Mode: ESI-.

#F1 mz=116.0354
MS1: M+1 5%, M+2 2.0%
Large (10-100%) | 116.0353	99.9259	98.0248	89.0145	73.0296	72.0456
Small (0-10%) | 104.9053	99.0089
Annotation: Ion formula C4H6NO3-; adduct and structure open. It comes off at 265 s. CE 57.
Peak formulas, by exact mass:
- 116.0353 = C4H6NO3- (precursor)
- 99.0089 = C4H3O3- loss of NH3
- 98.0248 = C4H4NO2- loss of H2O
- 73.0296 = C3H5O2- loss of HNCO
- 72.0456 = C3H6NO- loss of CO2

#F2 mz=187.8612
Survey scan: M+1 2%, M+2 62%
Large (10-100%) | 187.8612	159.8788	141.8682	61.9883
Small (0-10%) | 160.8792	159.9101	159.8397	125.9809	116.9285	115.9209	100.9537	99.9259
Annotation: Likely inorganic or metal-containing ion. It comes off at 267 s. CE 57.

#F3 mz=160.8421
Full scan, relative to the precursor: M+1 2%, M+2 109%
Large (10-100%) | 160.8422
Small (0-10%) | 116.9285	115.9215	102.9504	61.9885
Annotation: Likely inorganic or metal-containing ion. A better scan would help confirm this. It comes off at 261 s. CE 57.

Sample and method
Organism listed for the study: Eggerthella lenta
Acquired on: Thermo Q Exactive HF hybrid Orbitrap
Sample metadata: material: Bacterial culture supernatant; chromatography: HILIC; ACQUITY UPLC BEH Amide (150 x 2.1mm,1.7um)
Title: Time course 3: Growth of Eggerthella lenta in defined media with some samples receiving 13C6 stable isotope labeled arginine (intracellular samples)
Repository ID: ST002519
